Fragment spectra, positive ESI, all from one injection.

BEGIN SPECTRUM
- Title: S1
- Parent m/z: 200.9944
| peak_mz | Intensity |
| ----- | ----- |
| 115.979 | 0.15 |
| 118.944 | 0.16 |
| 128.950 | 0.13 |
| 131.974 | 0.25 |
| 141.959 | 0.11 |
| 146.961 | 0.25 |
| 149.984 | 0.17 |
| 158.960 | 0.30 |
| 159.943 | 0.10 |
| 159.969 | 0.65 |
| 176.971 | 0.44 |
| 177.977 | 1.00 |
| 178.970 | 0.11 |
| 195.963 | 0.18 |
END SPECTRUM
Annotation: Reads as inorganic or metal-containing ion. Estimated probability 0.80. RT = 897 s

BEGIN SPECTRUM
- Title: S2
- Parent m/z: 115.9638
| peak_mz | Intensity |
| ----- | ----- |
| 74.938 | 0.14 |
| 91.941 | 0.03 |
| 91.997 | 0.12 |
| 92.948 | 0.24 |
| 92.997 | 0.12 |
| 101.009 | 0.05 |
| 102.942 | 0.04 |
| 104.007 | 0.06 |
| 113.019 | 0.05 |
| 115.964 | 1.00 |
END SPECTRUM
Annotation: Reads as inorganic or metal-containing ion. A better scan would help confirm this. Estimated probability 0.78. RT = 882 s

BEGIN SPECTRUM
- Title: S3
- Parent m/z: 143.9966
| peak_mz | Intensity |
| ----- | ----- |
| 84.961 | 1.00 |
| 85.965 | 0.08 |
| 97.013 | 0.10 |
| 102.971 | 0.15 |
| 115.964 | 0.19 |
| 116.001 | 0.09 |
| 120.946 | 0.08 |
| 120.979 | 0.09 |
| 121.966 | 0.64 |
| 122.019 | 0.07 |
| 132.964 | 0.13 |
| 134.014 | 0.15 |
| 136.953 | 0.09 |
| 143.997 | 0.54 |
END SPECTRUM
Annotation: Reads as inorganic or metal-containing ion. Estimated probability 0.80. RT = 887 s

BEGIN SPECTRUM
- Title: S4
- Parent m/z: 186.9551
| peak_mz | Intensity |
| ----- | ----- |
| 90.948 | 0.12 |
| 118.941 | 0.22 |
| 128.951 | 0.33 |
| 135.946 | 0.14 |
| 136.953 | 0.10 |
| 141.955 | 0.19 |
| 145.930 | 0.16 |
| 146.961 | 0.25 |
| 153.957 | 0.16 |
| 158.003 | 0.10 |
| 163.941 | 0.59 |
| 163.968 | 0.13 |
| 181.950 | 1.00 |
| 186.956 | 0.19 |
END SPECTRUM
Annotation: Reads as inorganic or metal-containing ion. Estimated probability 0.80. RT = 890 s

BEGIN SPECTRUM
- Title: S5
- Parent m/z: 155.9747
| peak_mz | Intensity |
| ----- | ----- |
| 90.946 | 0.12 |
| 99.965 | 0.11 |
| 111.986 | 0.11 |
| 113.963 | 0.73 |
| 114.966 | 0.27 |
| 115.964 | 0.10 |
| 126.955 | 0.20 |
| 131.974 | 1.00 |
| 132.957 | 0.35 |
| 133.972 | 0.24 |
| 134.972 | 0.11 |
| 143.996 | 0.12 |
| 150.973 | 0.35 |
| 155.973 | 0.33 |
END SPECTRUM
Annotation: Reads as inorganic or metal-containing ion. Estimated probability 0.80. RT = 894 s

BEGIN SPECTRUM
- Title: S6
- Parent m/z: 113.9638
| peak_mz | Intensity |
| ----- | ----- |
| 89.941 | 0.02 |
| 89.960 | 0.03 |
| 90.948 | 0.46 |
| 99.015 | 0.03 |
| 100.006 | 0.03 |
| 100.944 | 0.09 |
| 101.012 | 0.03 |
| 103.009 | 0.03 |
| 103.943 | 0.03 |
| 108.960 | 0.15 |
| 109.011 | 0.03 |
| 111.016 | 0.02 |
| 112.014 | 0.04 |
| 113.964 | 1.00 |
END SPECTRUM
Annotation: Reads as iron adduct ion (FeC2H4NO+). Estimated probability 0.96. RT = 884 s

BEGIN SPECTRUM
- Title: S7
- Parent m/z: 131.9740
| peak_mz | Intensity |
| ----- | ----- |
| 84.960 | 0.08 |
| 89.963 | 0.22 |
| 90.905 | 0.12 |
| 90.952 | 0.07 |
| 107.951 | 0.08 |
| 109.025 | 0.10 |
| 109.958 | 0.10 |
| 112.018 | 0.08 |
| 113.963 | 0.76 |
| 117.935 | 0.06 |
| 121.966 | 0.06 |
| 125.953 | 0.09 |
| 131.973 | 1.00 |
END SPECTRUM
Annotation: Reads as inorganic or metal-containing ion. Estimated probability 0.80. RT = 893 s

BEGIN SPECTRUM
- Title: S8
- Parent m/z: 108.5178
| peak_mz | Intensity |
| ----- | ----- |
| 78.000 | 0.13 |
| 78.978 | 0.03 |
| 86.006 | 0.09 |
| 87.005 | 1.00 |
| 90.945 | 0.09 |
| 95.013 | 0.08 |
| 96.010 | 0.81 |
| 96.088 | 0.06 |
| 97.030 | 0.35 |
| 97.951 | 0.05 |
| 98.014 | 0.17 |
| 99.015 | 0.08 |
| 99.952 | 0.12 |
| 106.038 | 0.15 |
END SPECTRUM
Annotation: Reads as inorganic or metal-containing ion. A better scan would help confirm this. Estimated probability 0.76. RT = 890 s

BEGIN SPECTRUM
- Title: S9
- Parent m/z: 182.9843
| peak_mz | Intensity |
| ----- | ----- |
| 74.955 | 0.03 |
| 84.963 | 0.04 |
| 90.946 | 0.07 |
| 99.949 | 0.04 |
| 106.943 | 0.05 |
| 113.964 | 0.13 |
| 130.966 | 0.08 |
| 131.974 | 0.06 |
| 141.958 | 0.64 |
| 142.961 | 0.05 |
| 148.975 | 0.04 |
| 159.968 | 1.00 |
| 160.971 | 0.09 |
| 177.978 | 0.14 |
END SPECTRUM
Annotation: Reads as inorganic or metal-containing ion. Estimated probability 0.80. RT = 893 s

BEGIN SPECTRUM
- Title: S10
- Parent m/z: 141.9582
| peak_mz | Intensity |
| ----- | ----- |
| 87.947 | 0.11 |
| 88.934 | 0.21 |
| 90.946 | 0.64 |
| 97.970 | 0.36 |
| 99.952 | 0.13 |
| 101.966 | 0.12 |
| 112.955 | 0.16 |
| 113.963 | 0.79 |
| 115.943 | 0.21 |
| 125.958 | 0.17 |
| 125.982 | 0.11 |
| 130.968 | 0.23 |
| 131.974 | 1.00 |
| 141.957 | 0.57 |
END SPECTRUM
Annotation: Reads as inorganic or metal-containing ion. Estimated probability 0.80. RT = 896 s

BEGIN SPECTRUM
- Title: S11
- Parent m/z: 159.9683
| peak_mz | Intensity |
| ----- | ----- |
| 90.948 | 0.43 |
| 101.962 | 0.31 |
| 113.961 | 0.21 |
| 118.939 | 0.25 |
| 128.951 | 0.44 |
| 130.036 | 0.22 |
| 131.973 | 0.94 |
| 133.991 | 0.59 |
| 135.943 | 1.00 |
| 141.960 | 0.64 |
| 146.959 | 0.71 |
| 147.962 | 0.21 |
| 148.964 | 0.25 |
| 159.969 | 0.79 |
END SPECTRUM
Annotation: Reads as inorganic or metal-containing ion. Estimated probability 0.80. RT = 893 s

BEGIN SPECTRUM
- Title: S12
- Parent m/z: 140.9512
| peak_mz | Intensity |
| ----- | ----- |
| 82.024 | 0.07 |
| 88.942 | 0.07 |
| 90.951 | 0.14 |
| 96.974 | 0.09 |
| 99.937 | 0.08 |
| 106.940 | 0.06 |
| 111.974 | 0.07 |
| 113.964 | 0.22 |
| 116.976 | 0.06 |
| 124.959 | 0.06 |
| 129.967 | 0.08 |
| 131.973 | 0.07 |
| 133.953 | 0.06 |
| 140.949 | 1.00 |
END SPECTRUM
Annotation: Reads as inorganic or metal-containing ion. A better scan would help confirm this. Estimated probability 0.60. RT = 888 s

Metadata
MS platform: maXis 4G
Run details: run type: blank
Data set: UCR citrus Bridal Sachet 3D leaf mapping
